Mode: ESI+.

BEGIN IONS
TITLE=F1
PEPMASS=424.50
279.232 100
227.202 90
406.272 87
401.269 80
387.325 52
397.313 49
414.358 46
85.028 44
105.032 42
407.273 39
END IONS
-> Reads as siloxane background ion. A better scan would help confirm this. Retention time: 19.4 min.

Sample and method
Organism: Homo sapiens
MS platform: TripleTOF 5600+
Sample: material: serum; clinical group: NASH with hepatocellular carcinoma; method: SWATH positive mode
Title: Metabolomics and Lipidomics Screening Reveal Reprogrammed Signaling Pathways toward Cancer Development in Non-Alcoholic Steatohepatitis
Keywords: NASH, HCC, Cancer, Metabolomics
Repository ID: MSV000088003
